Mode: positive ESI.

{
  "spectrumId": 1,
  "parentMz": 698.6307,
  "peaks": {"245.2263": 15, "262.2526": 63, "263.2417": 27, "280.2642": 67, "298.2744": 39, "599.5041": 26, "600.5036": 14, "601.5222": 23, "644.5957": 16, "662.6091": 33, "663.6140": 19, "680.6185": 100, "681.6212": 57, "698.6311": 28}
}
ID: Ion C42H84NO6+, likely [M+H]+ of C42H83NO6; structure open. Likely class: Sphingolipids. Eluted at 8.5 min.
Annotated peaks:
- 698.6311: C42H84NO6+ precursor
- 680.6185: C42H82NO5+ (H2O lost)
- 662.6091: C42H80NO4+ (2 H2O lost)
- 644.5957: C42H78NO3+ (3 H2O lost)
- 298.2744: C18H36NO2+
- 280.2642: C18H34NO+
- 262.2526: C18H32N+
- 245.2263: C18H29+

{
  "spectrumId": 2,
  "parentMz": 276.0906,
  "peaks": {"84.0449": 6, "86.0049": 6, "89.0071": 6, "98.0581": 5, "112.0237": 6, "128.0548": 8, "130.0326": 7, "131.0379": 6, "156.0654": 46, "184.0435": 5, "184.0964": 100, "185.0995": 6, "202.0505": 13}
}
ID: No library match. Tentative formulas, best first: C11H18NO5S+, score 0.42. By mass alone: 156.0654 C7H10NO3+, 84.0449 C4H6NO+. Eluted at 4.4 min.

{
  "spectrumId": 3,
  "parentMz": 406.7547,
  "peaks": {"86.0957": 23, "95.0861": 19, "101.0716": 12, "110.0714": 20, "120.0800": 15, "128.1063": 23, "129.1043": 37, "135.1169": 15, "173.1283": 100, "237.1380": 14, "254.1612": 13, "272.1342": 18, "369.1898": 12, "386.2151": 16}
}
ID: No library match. No formula scored well. By mass alone: 173.1283 C8H17N2O2+, 135.1169 C10H15+, 110.0714 C5H8N3+, 101.0716 C4H9N2O+, 95.0861 C7H11+. Eluted at 3.4 min.

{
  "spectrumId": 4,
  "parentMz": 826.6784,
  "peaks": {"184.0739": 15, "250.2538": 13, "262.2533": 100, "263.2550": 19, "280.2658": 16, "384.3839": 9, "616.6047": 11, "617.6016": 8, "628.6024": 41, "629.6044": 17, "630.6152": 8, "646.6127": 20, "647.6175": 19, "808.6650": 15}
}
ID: A weak lead: HexCer 42:2;O3, C48H91NO9, [M+H]+. Eluted at 8.5 min.
Annotated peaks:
- 808.6650: C48H90NO8+ (H2O lost)
- 646.6127: C42H80NO3+
- 628.6024: C42H78NO2+
- 617.6016: C45H77+
- 616.6047: C41H78NO2+
- 384.3839: C24H50NO2+
- 262.2533: C18H32N+
- 250.2538: C17H32N+
- 184.0739: C9H12O4+•

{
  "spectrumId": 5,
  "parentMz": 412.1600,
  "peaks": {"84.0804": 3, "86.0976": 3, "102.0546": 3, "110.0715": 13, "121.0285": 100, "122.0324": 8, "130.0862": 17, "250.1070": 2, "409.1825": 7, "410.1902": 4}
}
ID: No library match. No formula scored well. By mass alone: 130.0862 C6H12NO2+, 110.0715 C5H8N3+. Eluted at 3.4 min.

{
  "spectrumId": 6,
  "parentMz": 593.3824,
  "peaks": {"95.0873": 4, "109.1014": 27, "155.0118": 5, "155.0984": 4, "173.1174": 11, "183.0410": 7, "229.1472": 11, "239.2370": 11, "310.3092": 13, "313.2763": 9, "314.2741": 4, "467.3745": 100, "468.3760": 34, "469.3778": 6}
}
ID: Ion C30H58O9P+, likely [M+H]+ of C30H57O9P; structure open. Eluted at 9.1 min.
Chance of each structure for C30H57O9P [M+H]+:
- CCCCCCCCCCCCCCCC(=O)OCC(COP(=O)(O)OCC)OC(=O)CCCCCCCC=O (in silico), p=20%
- other, p=80%
Annotated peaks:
- 467.3745: C28H51O5+
- 239.2370: C16H31O+
- 183.0410: C5H12O5P+
- 173.1174: C9H17O3+
- 109.1014: C8H13+

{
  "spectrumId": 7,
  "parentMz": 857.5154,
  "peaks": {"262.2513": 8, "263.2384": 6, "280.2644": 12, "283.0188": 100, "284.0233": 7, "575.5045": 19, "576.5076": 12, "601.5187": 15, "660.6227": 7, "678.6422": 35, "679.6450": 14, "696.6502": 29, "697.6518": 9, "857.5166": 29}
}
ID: Likely the lipid PI 34:2 (C43H79O13P, [M+Na]+). Eluted at 9.1 min.
Annotated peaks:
- 857.5166: C43H79NaO13P+ precursor
- 575.5045: C37H67O4+
- 283.0188: C6H13NaO9P+

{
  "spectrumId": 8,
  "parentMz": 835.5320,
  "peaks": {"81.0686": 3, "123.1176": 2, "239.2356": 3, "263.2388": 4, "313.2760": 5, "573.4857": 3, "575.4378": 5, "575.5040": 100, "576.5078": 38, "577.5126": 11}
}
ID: A weak lead: PI 34:2, C43H79O13P, [M+H]+. Eluted at 7.3 min.
Annotated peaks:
- 575.5040: C37H67O4+

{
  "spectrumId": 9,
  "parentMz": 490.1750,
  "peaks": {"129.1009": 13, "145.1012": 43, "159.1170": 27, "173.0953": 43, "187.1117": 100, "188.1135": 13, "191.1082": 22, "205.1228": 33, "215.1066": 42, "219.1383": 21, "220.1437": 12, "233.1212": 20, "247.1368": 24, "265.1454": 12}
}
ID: Ion formula probably C21H32NO10S+. Eluted at 4.0 min.
Annotated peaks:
- 265.1454: C18H19NO+•
- 247.1368: C12H23O3S+
- 233.1212: C11H21O3S+
- 219.1383: C14H19O2+
- 215.1066: C14H15O2+
- 205.1228: C13H17O2+
- 187.1117: C13H15O+
- 173.0953: C12H13O+
- 159.1170: C12H15+
- 145.1012: C11H13+

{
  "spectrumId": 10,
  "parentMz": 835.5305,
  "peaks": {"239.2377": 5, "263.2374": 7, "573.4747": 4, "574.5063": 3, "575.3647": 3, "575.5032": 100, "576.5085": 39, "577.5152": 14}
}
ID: A weak lead: PI 34:2, C43H79O13P, [M+H]+. Eluted at 6.7 min.
Annotated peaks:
- 575.5032: C37H67O4+
- 263.2374: C18H31O+
- 239.2377: C16H31O+

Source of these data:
Source given for the study: food metagenome
Mass spectrometer: maXis
Preparation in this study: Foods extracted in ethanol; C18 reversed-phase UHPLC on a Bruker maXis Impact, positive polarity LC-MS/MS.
Extract: ethanol
Method: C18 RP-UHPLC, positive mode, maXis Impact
Dose: 10x dilution
Material: food
Data set: FOOD Project - Plate 1
